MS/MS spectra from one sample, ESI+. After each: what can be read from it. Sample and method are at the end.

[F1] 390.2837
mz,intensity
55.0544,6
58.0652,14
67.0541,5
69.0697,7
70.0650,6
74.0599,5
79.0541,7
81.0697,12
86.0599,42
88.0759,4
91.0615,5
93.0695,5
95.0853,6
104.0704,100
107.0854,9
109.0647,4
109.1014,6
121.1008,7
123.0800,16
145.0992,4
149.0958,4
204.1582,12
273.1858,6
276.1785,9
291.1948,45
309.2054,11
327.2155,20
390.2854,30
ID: Ion formula probably C20H40NO6+. A better scan would help confirm this. It comes off at 295 s.
Assigned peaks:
  390.2854: C20H40NO6+ precursor
  327.2155: C18H31O5+ (C2H9NO lost)
  309.2054: C18H29O4+ (C2H11NO2 lost)
  291.1948: C18H27O3+ (C2H13NO3 lost)
  204.1582: C10H22NO3+
  149.0958: C10H13O+
  123.0800: C8H11O+
  121.1008: C9H13+
  109.1014: C8H13+
  109.0647: C7H9O+
  107.0854: C8H11+
  104.0704: C4H10NO2+
  95.0853: C7H11+
  93.0695: C7H9+
  88.0759: C4H10NO+
  86.0599: C4H8NO+
  81.0697: C6H9+
  79.0541: C6H7+
  74.0599: C3H8NO+
  70.0650: C4H8N+
  69.0697: C5H9+
  67.0541: C5H7+
  58.0652: C3H8N+
  55.0544: C4H7+

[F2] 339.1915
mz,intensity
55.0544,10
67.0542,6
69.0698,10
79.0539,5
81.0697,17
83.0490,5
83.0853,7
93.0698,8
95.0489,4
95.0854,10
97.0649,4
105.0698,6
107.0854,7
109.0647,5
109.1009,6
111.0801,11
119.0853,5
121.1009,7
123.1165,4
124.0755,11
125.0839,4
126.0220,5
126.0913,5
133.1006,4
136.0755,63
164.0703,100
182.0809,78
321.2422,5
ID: Ion formula probably C17H27N2O5+. This ion alone may not settle the call. It comes off at 281 s.
Assigned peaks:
  182.0809: C9H12NO3+
  164.0703: C9H10NO2+
  136.0755: C8H10NO+
  133.1006: C10H13+
  126.0913: C7H12NO+
  124.0755: C7H10NO+
  121.1009: C9H13+
  119.0853: C9H11+
  111.0801: C7H11O+
  109.1009: C8H13+
  109.0647: C7H9O+
  107.0854: C8H11+
  105.0698: C8H9+
  95.0854: C7H11+
  95.0489: C6H7O+
  93.0698: C7H9+
  83.0853: C6H11+
  83.0490: C5H7O+
  81.0697: C6H9+
  79.0539: C6H7+
  69.0698: C5H9+
  67.0542: C5H7+
  55.0544: C4H7+

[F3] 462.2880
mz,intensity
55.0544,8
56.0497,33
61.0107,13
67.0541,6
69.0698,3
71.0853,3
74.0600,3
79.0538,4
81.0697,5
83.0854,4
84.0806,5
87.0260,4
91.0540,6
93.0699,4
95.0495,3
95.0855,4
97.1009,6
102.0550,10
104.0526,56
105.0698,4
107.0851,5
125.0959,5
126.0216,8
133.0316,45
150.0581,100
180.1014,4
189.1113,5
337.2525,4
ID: Ion formula probably C23H44NO6S+. It comes off at 279 s.
Assigned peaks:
  189.1113: C9H17O4+
  180.1014: C10H14NO2+
  150.0581: C5H12NO2S+
  133.0316: C5H9O2S+
  126.0216: C2H8NO3S+
  125.0959: C8H13O+
  107.0851: C8H11+
  104.0526: C4H10NS+
  102.0550: C4H8NO2+
  97.1009: C7H13+
  95.0855: C7H11+
  91.0540: C7H7+
  84.0806: C5H10N+
  83.0854: C6H11+
  81.0697: C6H9+
  79.0538: C6H7+
  67.0541: C5H7+
  61.0107: C2H5S+
  56.0497: C3H6N+
  55.0544: C4H7+

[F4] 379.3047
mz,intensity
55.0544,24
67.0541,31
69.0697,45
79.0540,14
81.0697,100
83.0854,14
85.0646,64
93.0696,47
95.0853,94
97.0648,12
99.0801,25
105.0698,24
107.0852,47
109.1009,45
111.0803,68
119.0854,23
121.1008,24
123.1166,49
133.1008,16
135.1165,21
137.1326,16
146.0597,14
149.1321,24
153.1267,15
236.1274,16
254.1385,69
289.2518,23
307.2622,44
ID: Fragments with one fitting formula: 149.1321 C11H17+, 137.1326 C10H17+, 135.1165 C10H15+, 133.1008 C10H13+, 123.1166 C9H15+, 121.1008 C9H13+, 119.0854 C9H11+, 111.0803 C7H11O+, 109.1009 C8H13+, 107.0852 C8H11+, 105.0698 C8H9+, 99.0801 C6H11O+, 97.0648 C6H9O+, 95.0853 C7H11+, 93.0696 C7H9+, 85.0646 C5H9O+, 83.0854 C6H11+, 81.0697 C6H9+, 79.0540 C6H7+, 69.0697 C5H9+, 67.0541 C5H7+, 55.0544 C4H7+. No confident formula. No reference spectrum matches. It comes off at 282 s.

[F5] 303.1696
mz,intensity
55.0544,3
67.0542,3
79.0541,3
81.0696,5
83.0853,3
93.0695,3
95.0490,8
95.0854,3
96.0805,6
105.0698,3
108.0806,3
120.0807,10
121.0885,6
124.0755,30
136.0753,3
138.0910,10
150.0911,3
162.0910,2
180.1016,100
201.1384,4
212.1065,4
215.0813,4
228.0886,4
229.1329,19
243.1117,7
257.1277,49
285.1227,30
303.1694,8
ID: Ion formula probably C17H23N2O3+. Possibly formed in the source. It comes off at 290 s.
Assigned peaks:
  303.1694: C17H23N2O3+ precursor
  257.1277: C15H17N2O2+ (C2H6O lost)
  243.1117: C14H15N2O2+ (C3H8O lost)
  229.1329: C14H17N2O+ (C3H6O2 lost)
  215.0813: C12H11N2O2+ (C5H12O lost)
  180.1016: C10H14NO2+
  138.0910: C8H12NO+
  124.0755: C7H10NO+
  120.0807: C8H10N+
  96.0805: C6H10N+
  95.0490: C6H7O+
  81.0696: C6H9+

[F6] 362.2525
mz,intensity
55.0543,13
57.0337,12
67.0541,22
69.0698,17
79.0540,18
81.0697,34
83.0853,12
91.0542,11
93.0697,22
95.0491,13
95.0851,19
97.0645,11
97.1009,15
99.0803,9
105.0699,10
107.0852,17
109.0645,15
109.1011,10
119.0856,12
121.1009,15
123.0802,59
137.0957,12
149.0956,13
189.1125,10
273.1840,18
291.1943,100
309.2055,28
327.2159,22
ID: [M+NH4]+ of C18H32O6; a weak lead is delta14-9-PhytoF, CCC(O)C=CC(O)C1CC(O)C(CCCCCCCC(=O)O)O1 or something close to it. It comes off at 295 s.
Candidates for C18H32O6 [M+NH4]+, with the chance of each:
  delta14-10-PhytoF, CCC(O)C=CC1OC(C(O)CCCCCCCC(=O)O)CC1O: 0.12
  delta14-9-PhytoF, CCC(O)C=CC(O)C1CC(O)C(CCCCCCCC(=O)O)O1: 0.06
  FA 18:2+4O, CCC(O)C1CC(O)C(C=CC(O)CCCCCCCC(=O)O)O1: 0.06
  delta10-13-PhytoF, CCC1OC(C(O)C=CC(O)CCCCCCCC(=O)O)CC1O: 0.05
  something else: 0.71
Assigned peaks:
  327.2159: C18H31O5+ (H2O + NH3 lost)
  309.2055: C18H29O4+ (2 H2O + NH3 lost)
  291.1943: C18H27O3+ (H9NO3 lost)
  273.1840: C18H25O2+ (H11NO4 lost)
  189.1125: C9H17O4+
  149.0956: C10H13O+
  137.0957: C9H13O+
  123.0802: C8H11O+
  121.1009: C9H13+
  119.0856: C9H11+
  109.1011: C8H13+
  109.0645: C7H9O+
  107.0852: C8H11+
  105.0699: C8H9+
  99.0803: C6H11O+
  97.1009: C7H13+
  97.0645: C6H9O+
  95.0851: C7H11+
  95.0491: C6H7O+
  93.0697: C7H9+
  91.0542: C7H7+
  83.0853: C6H11+
  81.0697: C6H9+
  79.0540: C6H7+
  69.0698: C5H9+
  67.0541: C5H7+
  57.0337: C3H5O+
  55.0543: C4H7+

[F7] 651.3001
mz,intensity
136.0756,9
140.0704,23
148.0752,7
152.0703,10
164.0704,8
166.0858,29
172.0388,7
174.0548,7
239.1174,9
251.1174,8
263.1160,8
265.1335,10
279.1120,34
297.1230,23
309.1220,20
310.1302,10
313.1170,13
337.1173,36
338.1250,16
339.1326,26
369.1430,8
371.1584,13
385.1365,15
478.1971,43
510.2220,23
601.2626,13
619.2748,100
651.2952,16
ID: Ion C34H43N4O9+, likely [M+H]+ of C34H42N4O9; structure open. Class: Tetrapyrroles and derivatives. It comes off at 290 s.
Candidates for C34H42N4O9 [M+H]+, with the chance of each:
  COC(=O)C1C(=O)c2c([nH]c(CC3NC(=O)C(C)=C3CCO)c2C)C1c1[nH]c(CC2NC(=O)C(CCO)=C2C)c(C)c1CCC(=O)O (in silico): 0.06
  COC(=O)C1C(=O)c2c([nH]c(Cc3[nH]c(C=O)c(C)c3CCO)c2C)C1c1[nH]c(CC2NC(=O)C(CO)C2C)c(C)c1CCC(=O)O (in silico): 0.04
  something else: 0.90
Assigned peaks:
  651.2952: C34H43N4O9+ precursor
  619.2748: C33H39N4O8+ (CH4O lost)
  601.2626: C33H37N4O7+ (CH6O2 lost)
  510.2220: C27H32N3O7+
  478.1971: C26H28N3O6+
  385.1365: C17H23NO9+•
  371.1584: C20H23N2O5+
  369.1430: C20H21N2O5+
  339.1326: C19H19N2O4+
  338.1250: C19H18N2O4+•
  337.1173: C19H17N2O4+
  313.1170: C17H17N2O4+
  309.1220: C18H17N2O3+
  297.1230: C17H17N2O3+
  279.1120: C17H15N2O2+
  265.1335: C17H17N2O+
  251.1174: C16H15N2O+
  239.1174: C15H15N2O+
  174.0548: C10H8NO2+
  172.0388: C10H6NO2+
  166.0858: C9H12NO2+
  164.0704: C9H10NO2+
  152.0703: C8H10NO2+
  148.0752: C9H10NO+
  140.0704: C7H10NO2+
  136.0756: C8H10NO+

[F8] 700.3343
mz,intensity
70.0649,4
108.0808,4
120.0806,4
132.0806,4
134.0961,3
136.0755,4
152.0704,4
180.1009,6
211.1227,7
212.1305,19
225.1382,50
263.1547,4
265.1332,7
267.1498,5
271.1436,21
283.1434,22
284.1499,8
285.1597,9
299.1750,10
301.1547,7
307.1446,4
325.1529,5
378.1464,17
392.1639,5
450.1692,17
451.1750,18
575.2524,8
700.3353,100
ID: Fragments with one fitting formula: 152.0704 C8H10NO2+, 136.0755 C8H10NO+, 134.0961 C9H12N+, 132.0806 C9H10N+, 120.0806 C8H10N+, 108.0808 C7H10N+, 70.0649 C4H8N+. No confident formula. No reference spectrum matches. It comes off at 289 s.

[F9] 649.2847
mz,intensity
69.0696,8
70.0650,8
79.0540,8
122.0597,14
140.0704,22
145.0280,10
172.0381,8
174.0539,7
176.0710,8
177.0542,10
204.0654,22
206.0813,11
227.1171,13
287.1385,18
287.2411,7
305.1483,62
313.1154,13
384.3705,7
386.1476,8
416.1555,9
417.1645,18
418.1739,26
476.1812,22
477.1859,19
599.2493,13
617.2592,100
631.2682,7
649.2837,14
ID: Ion formula probably C34H41N4O9+. It comes off at 286 s.
Assigned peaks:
  649.2837: C34H41N4O9+ precursor
  617.2592: C33H37N4O8+ (CH4O lost)
  599.2493: C33H35N4O7+ (CH6O2 lost)
  477.1859: C23H29N2O9+
  476.1812: C26H26N3O6+
  418.1739: C24H24N3O4+
  417.1645: C21H25N2O7+
  313.1154: C14H19NO7+•
  305.1483: C16H21N2O4+
  287.1385: C16H19N2O3+
  227.1171: C14H15N2O+
  206.0813: C11H12NO3+
  204.0654: C11H10NO3+
  177.0542: C10H9O3+
  176.0710: C10H10NO2+
  174.0539: C10H8NO2+
  172.0381: C10H6NO2+
  145.0280: C9H5O2+
  140.0704: C7H10NO2+
  122.0597: C7H8NO+
  79.0540: C6H7+
  70.0650: C4H8N+
  69.0696: C5H9+

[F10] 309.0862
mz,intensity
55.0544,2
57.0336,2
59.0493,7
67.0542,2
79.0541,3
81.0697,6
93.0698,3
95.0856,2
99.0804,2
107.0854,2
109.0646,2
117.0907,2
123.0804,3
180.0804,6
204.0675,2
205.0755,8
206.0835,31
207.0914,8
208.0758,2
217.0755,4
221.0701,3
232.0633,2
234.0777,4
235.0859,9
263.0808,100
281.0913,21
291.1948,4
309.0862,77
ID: Likely Flazin, O=C(O)c1cc2c([nH]c3ccccc32)c(-c2ccc(CO)o2)n1 (C17H12N2O4, [M+H]+). Class: Harmala alkaloids. It comes off at 296 s.
Candidates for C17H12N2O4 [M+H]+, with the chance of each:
  Flazin, O=C(O)c1cc2c([nH]c3ccccc32)c(-c2ccc(CO)o2)n1: 0.72
  something else: 0.28
Assigned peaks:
  309.0862: C17H13N2O4+ precursor
  281.0913: C16H13N2O3+ (CO lost)
  263.0808: C16H11N2O2+ (CH2O2 lost)
  235.0859: C15H11N2O+ (C2H2O3 lost)
  217.0755: C15H9N2+ (C2H4O4 lost)
  207.0914: C14H11N2+
  206.0835: C14H10N2+•
  205.0755: C14H9N2+
  180.0804: C13H10N+

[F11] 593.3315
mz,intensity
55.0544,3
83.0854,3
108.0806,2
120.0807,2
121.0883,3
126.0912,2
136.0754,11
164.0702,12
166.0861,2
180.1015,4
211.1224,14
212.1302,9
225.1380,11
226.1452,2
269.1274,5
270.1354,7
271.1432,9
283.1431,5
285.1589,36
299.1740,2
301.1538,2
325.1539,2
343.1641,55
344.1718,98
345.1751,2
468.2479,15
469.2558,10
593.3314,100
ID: Ion C33H45N4O6+, likely [M+H]+ of C33H44N4O6; structure open. Class: Tetrapyrroles and derivatives. It comes off at 286 s.
Candidates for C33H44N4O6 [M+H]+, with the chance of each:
  CCC1=C(C)C(CC2=NC(=Cc3[nH]c(CC4NC(=O)C(C)C4CC)c(C)c3CCC(=O)O)C(CCC(=O)O)=C2C)NC1=O (in silico): 0.17
  something else: 0.83
Assigned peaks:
  593.3314: C33H45N4O6+ precursor
  468.2479: C26H34N3O5+
  344.1718: C19H24N2O4+•
  343.1641: C19H23N2O4+
  285.1589: C17H21N2O2+
  283.1431: C17H19N2O2+
  271.1432: C16H19N2O2+
  269.1274: C16H17N2O2+
  225.1380: C15H17N2+
  211.1224: C14H15N2+
  180.1015: C10H14NO2+
  164.0702: C9H10NO2+
  136.0754: C8H10NO+

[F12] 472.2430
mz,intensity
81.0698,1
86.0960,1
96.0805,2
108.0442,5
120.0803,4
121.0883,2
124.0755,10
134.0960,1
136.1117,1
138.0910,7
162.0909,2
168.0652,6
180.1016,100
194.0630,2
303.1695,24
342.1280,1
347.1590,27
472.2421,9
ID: Ion formula probably C25H34N3O6+. This ion alone may not settle the call. It comes off at 291 s.
Assigned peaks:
  472.2421: C25H34N3O6+ precursor
  347.1590: C18H23N2O5+
  303.1695: C17H23N2O3+
  180.1016: C10H14NO2+
  168.0652: C8H10NO3+
  138.0910: C8H12NO+
  124.0755: C7H10NO+
  120.0803: C8H10N+
  108.0442: C6H6NO+

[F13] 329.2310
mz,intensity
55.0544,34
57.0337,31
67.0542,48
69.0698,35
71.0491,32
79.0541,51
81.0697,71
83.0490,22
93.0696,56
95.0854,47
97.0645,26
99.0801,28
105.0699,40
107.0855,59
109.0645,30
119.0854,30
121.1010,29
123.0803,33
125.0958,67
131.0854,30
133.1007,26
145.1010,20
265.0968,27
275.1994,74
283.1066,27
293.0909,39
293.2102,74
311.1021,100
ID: Losses from the precursor: 2 H2O to 293.2102, 3 H2O to 275.1994. Fragments with one fitting formula: 145.1010 C11H13+, 133.1007 C10H13+, 131.0854 C10H11+, 125.0958 C8H13O+, 123.0803 C8H11O+, 121.1010 C9H13+, 119.0854 C9H11+, 109.0645 C7H9O+, 107.0855 C8H11+, 105.0699 C8H9+, 99.0801 C6H11O+, 97.0645 C6H9O+, 95.0854 C7H11+, 93.0696 C7H9+, 83.0490 C5H7O+, 81.0697 C6H9+, 79.0541 C6H7+, 71.0491 C4H7O+, 69.0698 C5H9+, 67.0542 C5H7+, 57.0337 C3H5O+, 55.0544 C4H7+. No confident formula. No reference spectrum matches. It comes off at 288 s.

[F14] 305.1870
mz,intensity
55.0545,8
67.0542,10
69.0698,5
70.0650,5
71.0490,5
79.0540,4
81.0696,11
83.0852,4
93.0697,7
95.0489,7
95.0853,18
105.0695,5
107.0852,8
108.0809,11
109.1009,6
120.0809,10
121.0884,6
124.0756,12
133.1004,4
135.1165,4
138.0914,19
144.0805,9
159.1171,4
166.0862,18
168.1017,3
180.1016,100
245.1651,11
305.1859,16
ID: Losses from the precursor: C2H4O2 to 245.1651. Fragments with one fitting formula: 166.0862 C9H12NO2+, 144.0805 C10H10N+, 138.0914 C8H12NO+, 124.0756 C7H10NO+, 120.0809 C8H10N+, 109.1009 C8H13+, 108.0809 C7H10N+, 107.0852 C8H11+, 105.0695 C8H9+, 95.0853 C7H11+, 95.0489 C6H7O+, 93.0697 C7H9+, 81.0696 C6H9+, 67.0542 C5H7+, 55.0545 C4H7+. No confident formula. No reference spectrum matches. It comes off at 282 s.

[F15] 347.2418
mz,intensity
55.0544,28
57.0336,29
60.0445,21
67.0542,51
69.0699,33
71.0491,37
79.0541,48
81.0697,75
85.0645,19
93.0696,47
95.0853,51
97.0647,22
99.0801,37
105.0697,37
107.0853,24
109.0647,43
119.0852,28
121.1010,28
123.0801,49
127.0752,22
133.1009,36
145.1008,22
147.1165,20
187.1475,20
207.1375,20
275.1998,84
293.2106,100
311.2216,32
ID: A weak lead: FA 18:1;O4, C18H34O6, [M+H]+. It comes off at 288 s.
Assigned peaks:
  311.2216: C18H31O4+ (2 H2O lost)
  293.2106: C18H29O3+ (3 H2O lost)
  275.1998: C18H27O2+ (H8O4 lost)
  187.1475: C14H19+
  147.1165: C11H15+
  145.1008: C11H13+
  133.1009: C10H13+
  127.0752: C7H11O2+
  123.0801: C8H11O+
  121.1010: C9H13+
  119.0852: C9H11+
  109.0647: C7H9O+
  107.0853: C8H11+
  105.0697: C8H9+
  99.0801: C6H11O+
  97.0647: C6H9O+
  95.0853: C7H11+
  93.0696: C7H9+
  85.0645: C5H9O+
  81.0697: C6H9+
  79.0541: C6H7+
  71.0491: C4H7O+
  69.0699: C5H9+
  67.0542: C5H7+
  57.0336: C3H5O+
  55.0544: C4H7+

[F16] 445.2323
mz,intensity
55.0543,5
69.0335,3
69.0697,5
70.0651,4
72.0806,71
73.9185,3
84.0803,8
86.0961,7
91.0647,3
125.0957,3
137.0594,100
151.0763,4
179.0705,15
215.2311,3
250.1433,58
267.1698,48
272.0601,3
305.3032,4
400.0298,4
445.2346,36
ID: Tentatively JBIR-94, COc1cc(CCC(=O)NCCCCNC(=O)CCc2ccc(O)c(OC)c2)ccc1O (C24H32N2O6, [M+H]+). Class: Phenols. It comes off at 278 s.
Candidates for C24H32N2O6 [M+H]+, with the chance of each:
  JBIR-94, COc1cc(CCC(=O)NCCCCNC(=O)CCc2ccc(O)c(OC)c2)ccc1O: 0.67
  something else: 0.33
Assigned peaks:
  445.2346: C24H33N2O6+ precursor
  267.1698: C14H23N2O3+
  250.1433: C14H20NO3+
  179.0705: C10H11O3+
  137.0594: C8H9O2+
  86.0961: C5H12N+
  84.0803: C5H10N+
  72.0806: C4H10N+
  70.0651: C4H8N+
  69.0697: C5H9+
  55.0543: C4H7+

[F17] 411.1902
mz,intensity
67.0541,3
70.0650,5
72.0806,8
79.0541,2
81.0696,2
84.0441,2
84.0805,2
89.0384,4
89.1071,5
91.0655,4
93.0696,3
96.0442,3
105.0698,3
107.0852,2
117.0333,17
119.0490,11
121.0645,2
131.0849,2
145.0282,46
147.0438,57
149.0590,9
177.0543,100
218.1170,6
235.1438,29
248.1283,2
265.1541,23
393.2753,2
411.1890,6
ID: Likely COc1cc(C=CC(=O)NCCCCNC(=O)C=Cc2ccc(O)cc2)ccc1O (C23H26N2O5, [M+H]+). Class: Cinnamic acids and derivatives. It comes off at 284 s.
Candidates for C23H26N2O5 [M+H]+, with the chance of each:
  COc1cc(C=CC(=O)NCCCCNC(=O)C=Cc2ccc(O)cc2)ccc1O: 0.73
  Coumaroyl feruloylputrescine, COc1cc(C=CC(=O)N(CCCCN)C(=O)C=Cc2ccc(O)cc2)ccc1O: 0.04
  something else: 0.23
Assigned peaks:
  411.1890: C23H27N2O5+ precursor
  265.1541: C14H21N2O3+
  235.1438: C13H19N2O2+ (piece *NCCCCNC(=O)C=Cc1ccc(O)cc1)
  218.1170: C13H16NO2+ (piece *CCCCNC(=O)C=Cc1ccc(O)cc1)
  177.0543: C10H9O3+ feruloyl acylium
  149.0590: C9H9O2+
  147.0438: C9H7O2+ coumaroyl acylium
  145.0282: C9H5O2+
  119.0490: C8H7O+ (piece *C=Cc1ccc(O)cc1)
  117.0333: C8H5O+
  89.1071: C4H13N2+
  89.0384: C7H5+
  72.0806: C4H10N+
  70.0650: C4H8N+

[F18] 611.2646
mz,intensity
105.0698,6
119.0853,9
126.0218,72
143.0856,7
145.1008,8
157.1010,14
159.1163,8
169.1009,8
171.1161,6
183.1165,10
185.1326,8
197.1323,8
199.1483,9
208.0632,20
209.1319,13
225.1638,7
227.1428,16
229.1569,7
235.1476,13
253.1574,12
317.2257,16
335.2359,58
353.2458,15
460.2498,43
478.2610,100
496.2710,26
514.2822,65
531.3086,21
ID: Ion C26H47N2O10S2+, likely [M+NH4]+ of C26H43NO10S2; structure open. It comes off at 287 s.
Candidates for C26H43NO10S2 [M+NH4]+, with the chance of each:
  CC(CCC(=O)NCCS(=O)(=O)O)C1CCC2C3C(=O)CC4CC(OS(=O)(=O)O)CCC4(C)C3CC(O)C12C (in silico): 0.06
  CC(CCC(=O)NCCS(=O)(=O)O)C1CCC2C3C(OS(=O)(=O)O)CC4CC(=O)CCC4(C)C3CC(O)C12C (in silico): 0.04
  something else: 0.90
Assigned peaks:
  531.3086: C26H47N2O7S+ (SO3 lost)
  514.2822: C26H44NO7S+ (H3NO3S lost)
  460.2498: C23H40O7S+•
  227.1428: C16H19O+
  225.1638: C17H21+
  208.0632: C7H14NO4S+
  199.1483: C15H19+
  197.1323: C15H17+
  185.1326: C14H17+
  183.1165: C14H15+
  171.1161: C13H15+
  169.1009: C13H13+
  159.1163: C12H15+
  157.1010: C12H13+
  145.1008: C11H13+
  143.0856: C11H11+
  126.0218: C2H8NO3S+
  119.0853: C9H11+
  105.0698: C8H9+

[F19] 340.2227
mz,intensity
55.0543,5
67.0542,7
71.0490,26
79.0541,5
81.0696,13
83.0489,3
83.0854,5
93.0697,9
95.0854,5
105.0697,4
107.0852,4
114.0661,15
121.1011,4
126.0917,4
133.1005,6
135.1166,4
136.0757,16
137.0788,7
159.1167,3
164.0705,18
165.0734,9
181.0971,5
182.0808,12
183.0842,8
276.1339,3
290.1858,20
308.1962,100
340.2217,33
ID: Ion formula probably C17H30N3O4+. This ion alone may not settle the call. It comes off at 280 s.
Assigned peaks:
  340.2217: C17H30N3O4+ precursor
  308.1962: C16H26N3O3+ (CH4O lost)
  290.1858: C16H24N3O2+ (CH6O2 lost)
  182.0808: C9H12NO3+
  181.0971: C9H13N2O2+
  164.0705: C9H10NO2+
  136.0757: C8H10NO+
  135.1166: C10H15+
  133.1005: C10H13+
  121.1011: C9H13+
  114.0661: C4H8N3O+
  107.0852: C8H11+
  105.0697: C8H9+
  95.0854: C7H11+
  93.0697: C7H9+
  83.0854: C6H11+
  81.0696: C6H9+
  79.0541: C6H7+
  71.0490: C4H7O+
  67.0542: C5H7+
  55.0543: C4H7+

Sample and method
Source: Mus musculus
Instrument: Q Exactive
Preparation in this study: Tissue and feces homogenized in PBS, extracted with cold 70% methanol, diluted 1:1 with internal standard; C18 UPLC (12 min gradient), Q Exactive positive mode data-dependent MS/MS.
Sample: material: feces; genotype: wild type; extract: 70% methanol
Project: BAAT knockout mouse metabolome
